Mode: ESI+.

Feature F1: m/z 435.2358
109.065/41 = C7H9O+
135.081/41 = C9H11O+
149.060/58 = C9H9O2+
149.097/44 = C10H13O+
207.102/45 = C12H15O3+
209.082/44 = C11H13O4+
235.095/98 = C11H16NaO4+
251.127/45 = C12H20NaO4+
291.193/66 = C16H28NaO3+
319.153/999 = C16H24NaO5+
333.168/45 = C17H26NaO5+
335.183/72 = C17H28NaO5+
359.183/47 = C19H28NaO5+ (loss of C3H8O2)
361.162/86 = C18H26NaO6+ (loss of C4H10O)
377.192/308
377.225/47
417.264/128
Call: Tentative composition C22H36NaO7+. Elutes at 228 s.

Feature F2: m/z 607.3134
81.034/42 = C5H5O+
229.075/145
247.087/57 = C16H11N2O+
251.095/41
269.107/234 = C19H13N2+
287.117/73
333.174/140 = C22H23NO2+•
351.186/200 = C25H23N2+
369.196/999 = C25H25N2O+
387.206/574 = C25H27N2O2+
410.224/48 = C27H28N3O+
607.315/49 = C33H43N4O7+ (precursor)
Call: C33H43N4O7+; most likely C33H42N4O7 as [M+H]+. No structure assigned. This scan alone may not settle the call. Elutes at 229 s.

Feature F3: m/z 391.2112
71.050/72 = C4H7O+
81.070/64 = C6H9+
83.049/46 = C5H7O+
93.070/45 = C7H9+
95.049/52 = C6H7O+
95.086/60 = C7H11+
99.045/56 = C5H7O2+
109.101/47 = C8H13+
111.080/50 = C7H11O+
119.086/52 = C9H11+
121.065/41 = C8H9O+
121.102/49 = C9H13+
123.081/62 = C8H11O+
125.097/70 = C8H13O+
127.112/64 = C8H15O+
133.102/50 = C10H13+
135.081/50 = C9H11O+
145.102/57 = C11H13+
147.080/40
147.118/60 = C11H15+
149.024/145 = C8H5O3+
149.097/63 = C10H13O+
151.076/48 = C9H11O2+
155.107/51 = C9H15O2+
161.096/41 = C11H13O+
167.107/40 = C10H15O2+
373.199/55
391.210/999 = C22H31O6+ (precursor)
Call: Tentative composition C22H31O6+. Elutes at 230 s.

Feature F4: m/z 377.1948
71.050/68 = C4H7O+
81.070/53 = C6H9+
83.050/36 = C5H7O+
93.070/69 = C7H9+
95.086/68 = C7H11+
99.044/130 = C5H7O2+
105.070/39 = C8H9+
107.086/74 = C8H11+
109.065/76 = C7H9O+
109.102/81 = C8H13+
119.086/60 = C9H11+
121.101/38 = C9H13+
123.081/43 = C8H11O+
125.096/137 = C8H13O+
127.112/186 = C8H15O+
133.102/45 = C10H13+
135.081/37 = C9H11O+
145.102/52 = C11H13+
149.097/57 = C10H13O+
155.107/143 = C9H15O2+
161.096/40 = C11H13O+
163.112/62 = C11H15O+
171.117/58 = C13H15+
173.133/38 = C13H17+
189.128/48 = C13H17O+
207.102/50 = C12H15O3+
359.222/44
377.194/999 = C19H30NaO6+ (precursor)
Call: Tentative composition C19H30NaO6+. This ion alone may not settle the call. Elutes at 231 s.

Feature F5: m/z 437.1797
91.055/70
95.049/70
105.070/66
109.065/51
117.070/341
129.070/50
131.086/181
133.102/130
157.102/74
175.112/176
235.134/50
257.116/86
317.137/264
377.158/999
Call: Precursor loses C2H4O2 to 377.158. Low-mass fragments fit 157.102 C12H13+, 133.102 C10H13+, 131.086 C10H11+, 117.070 C9H9+, 109.065 C7H9O+, 105.070 C8H9+, 95.049 C6H7O+, 91.055 C7H7+. Tentative formulas, best first: C20H30NaO9+, score 0.16. Elutes at 231 s.

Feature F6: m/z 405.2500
55.055/184 = C4H7+
71.050/230 = C4H7O+
79.054/205 = C6H7+
81.070/218 = C6H9+
83.086/263 = C6H11+
93.070/263 = C7H9+
97.101/999 = C7H13+
99.045/245 = C5H7O2+
107.086/443 = C8H11+
109.065/226 = C7H9O+
121.102/188 = C9H13+
123.082/191 = C8H11O+
125.096/949 = C8H13O+
137.060/217 = C8H9O2+
137.096/183 = C9H13O+
144.829/184
145.102/243 = C11H13+
153.092/210 = C9H13O2+
159.117/285 = C12H15+
163.075/322
189.112/676 = C9H17O4+
217.144/291 = C11H21O4+
227.129/308 = C12H19O4+
261.111/207
293.781/185
361.127/240
381.712/213
387.240/637 = C20H35O7+ (loss of H2O)
Call: Tentative composition C20H37O8+. Elutes at 232 s.

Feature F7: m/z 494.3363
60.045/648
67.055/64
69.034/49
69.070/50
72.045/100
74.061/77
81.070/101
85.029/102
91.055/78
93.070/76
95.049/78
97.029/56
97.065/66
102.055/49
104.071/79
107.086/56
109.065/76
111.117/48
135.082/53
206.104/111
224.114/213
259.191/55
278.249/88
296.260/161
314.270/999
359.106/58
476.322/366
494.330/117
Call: Low-mass fragments fit 109.065 C7H9O+, 107.086 C8H11+, 104.071 C4H10NO2+, 97.065 C6H9O+, 97.029 C5H5O2+, 95.049 C6H7O+, 93.070 C7H9+, 91.055 C7H7+, 85.029 C4H5O2+, 81.070 C6H9+, 74.061 C3H8NO+, 72.045 C3H6NO+, 67.055 C5H7+, 60.045 C2H6NO+. Elutes at 232 s.

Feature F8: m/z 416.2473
71.086/722 = C5H11+
79.054/100 = C6H7+
81.070/247 = C6H9+
93.070/200 = C7H9+
95.086/158 = C7H11+
99.081/999 = C6H11O+
119.086/127 = C9H11+
121.102/167 = C9H13+
122.027/132 = C3H8NO2S+
132.012/251 = C4H6NO2S+
135.117/152 = C10H15+
139.076/253 = C8H11O2+
145.101/319 = C11H13+
151.112/228 = C10H15O+
157.102/103 = C12H13+
161.133/379 = C12H17+
163.112/313 = C11H15O+
167.071/132 = C9H11O3+
175.149/116 = C13H19+
179.143/183 = C12H19O+
181.050/132 = C9H9O4+
241.196/178 = C18H25+
259.102/100
259.207/493 = C18H27O+
277.217/883 = C18H29O2+
295.227/432 = C18H31O3+
302.143/966 = C14H24NO4S+
416.253/307
Call: C21H38NO5S+; most likely C21H37NO5S as [M+H]+. No structure assigned. Elutes at 233 s.
Candidates for C21H37NO5S [M+H]+, with the chance of each: 7% CCCCCC(=O)CC(C=CCCCCCCCC(=O)O)SCC(N)C(=O)O (in silico); 3% CCCCCC(O)C(C=C=CCCCCCCCC(=O)O)SCC(N)C(=O)O (in silico); 90% something else

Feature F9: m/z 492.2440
60.045/81
79.055/48 = C6H7+
91.055/189 = C7H7+
93.070/46 = C7H9+
95.050/410 = C6H7O+
105.070/104 = C8H9+
117.070/999 = C9H9+
119.086/41 = C9H11+
121.065/130 = C8H9O+
129.070/128 = C10H9+
131.086/236 = C10H11+
133.102/243 = C10H13+
147.081/70 = C10H11O+
147.117/56 = C11H15+
155.144/67 = C10H19O+
157.101/281 = C12H13+
175.112/909 = C12H15O+
235.133/218 = C14H19O3+
271.282/43
295.154/95 = C16H23O5+
312.256/43
330.265/306 = C18H36NO4+
355.177/76 = C18H27O7+
Call: Tentative composition C22H38NO11+. Elutes at 233 s.

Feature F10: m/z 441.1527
59.062/45
67.055/39 = C5H7+
81.070/53 = C6H9+
93.070/67 = C7H9+
95.086/91 = C7H11+
107.085/54 = C8H11+
109.065/61 = C7H9O+
119.049/301 = C8H7O+
133.102/76 = C10H13+
147.044/399 = C9H7O2+
163.152/59
175.968/56
191.071/207 = C11H11O3+
308.017/53
319.115/417 = C15H20NaO6+
353.403/59
358.399/49
380.959/53
441.154/999 = C22H26NaO8+ (precursor)
Call: C22H26NaO8+; most likely C22H26O8 as [M+Na]+. No structure assigned. Elutes at 234 s.

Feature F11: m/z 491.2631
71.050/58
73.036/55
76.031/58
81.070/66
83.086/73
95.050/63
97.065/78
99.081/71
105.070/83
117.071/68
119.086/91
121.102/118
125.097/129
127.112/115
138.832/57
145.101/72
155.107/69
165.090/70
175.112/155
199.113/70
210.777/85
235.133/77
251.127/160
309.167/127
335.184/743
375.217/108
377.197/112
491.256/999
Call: Low-mass fragments fit 155.107 C9H15O2+, 145.101 C11H13+, 127.112 C8H15O+, 125.097 C8H13O+, 121.102 C9H13+, 119.086 C9H11+, 117.071 C9H9+, 105.070 C8H9+, 99.081 C6H11O+, 97.065 C6H9O+, 95.050 C6H7O+, 83.086 C6H11+, 81.070 C6H9+, 71.050 C4H7O+. Tentative formulas, best first: C25H40NaO8+, score 0.08. Elutes at 236 s.

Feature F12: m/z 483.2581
59.050/459 = C3H7O+
80.024/160
89.060/50 = C4H9O2+
101.060/88 = C5H9O2+
117.091/93 = C6H13O2+
123.042/999 = C5H8NaO2+
123.081/75 = C8H11O+
153.092/44 = C9H13O2+
167.068/189 = C7H12NaO3+
267.119/67
483.256/511 = C23H40NaO9+ (precursor)
Call: Tentative composition C23H40NaO9+. This ion alone may not settle the call. Elutes at 237 s.

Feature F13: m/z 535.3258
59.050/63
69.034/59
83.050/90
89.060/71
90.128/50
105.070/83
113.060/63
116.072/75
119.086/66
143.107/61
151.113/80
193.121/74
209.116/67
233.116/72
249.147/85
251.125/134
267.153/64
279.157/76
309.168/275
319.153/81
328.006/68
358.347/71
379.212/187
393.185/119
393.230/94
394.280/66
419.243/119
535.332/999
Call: Low-mass fragments fit 151.113 C10H15O+, 143.107 C8H15O2+, 119.086 C9H11+, 113.060 C6H9O2+, 105.070 C8H9+, 89.060 C4H9O2+, 83.050 C5H7O+, 69.034 C4H5O+, 59.050 C3H7O+. Often a marker: 89.060 (polyethylene glycol unit); isomers are possible. Elutes at 238 s.

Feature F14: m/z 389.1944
55.055/32 = C4H7+
79.990/29 = C4O2+•
81.070/33 = C6H9+
93.070/39 = C7H9+
95.086/54 = C7H11+
99.081/30 = C6H11O+
107.086/56 = C8H11+
109.102/44 = C8H13+
116.836/31
119.086/30 = C9H11+
121.102/28 = C9H13+
123.042/88 = C5H8NaO2+
133.063/86 = C7H10NaO+
143.086/38 = C11H11+
147.078/70 = C8H12NaO+
147.117/44 = C11H15+
157.101/39 = C12H13+
163.075/91
175.074/151 = C9H12NaO2+
190.097/77
233.116/46 = C12H18NaO3+
335.239/36
389.193/999 = C20H30NaO6+ (precursor)
Call: C20H30NaO6+; most likely C20H30O6 as [M+Na]+. No structure assigned. Elutes at 238 s.

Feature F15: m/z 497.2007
81.070/46 = C6H9+
83.050/44 = C5H7O+
91.054/93 = C7H7+
93.070/54 = C7H9+
95.049/108 = C6H7O+
105.070/137 = C8H9+
107.086/46 = C8H11+
109.065/43 = C7H9O+
117.070/125 = C9H9+
119.086/79 = C9H11+
121.065/54 = C8H9O+
123.043/43 = C5H8NaO2+
131.086/140 = C10H11+
133.065/57 = C9H9O+
133.102/314 = C10H13+
135.081/46 = C9H11O+
147.117/43 = C11H15+
157.102/114 = C12H13+
175.113/412 = C12H15O+
193.123/54 = C12H17O2+
235.134/403 = C14H19O3+
257.115/69 = C14H18NaO3+
311.080/43
317.137/299 = C16H22NaO5+
377.158/590 = C18H26NaO7+
383.165/134
437.179/666 = C20H30NaO9+ (loss of C2H4O2)
497.201/999 = C22H34NaO11+ (precursor)
Call: C22H34NaO11+; most likely C22H34O11 as [M+Na]+. No structure assigned. Elutes at 238 s.

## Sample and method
Organism or sample type: Homo sapiens
Acquired on: Q Exactive
Preparation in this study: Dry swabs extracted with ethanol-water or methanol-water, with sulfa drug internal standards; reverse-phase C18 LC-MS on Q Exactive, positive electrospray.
Extract: ethanol-water (1:1)
Material: skin swab
Time: day 8
Treatment: bacteriophage therapy with antibiotics
Clinical group: Staphylococcus aureus device infection
Method: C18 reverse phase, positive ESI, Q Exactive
Data set: Bacteriophage
Tags: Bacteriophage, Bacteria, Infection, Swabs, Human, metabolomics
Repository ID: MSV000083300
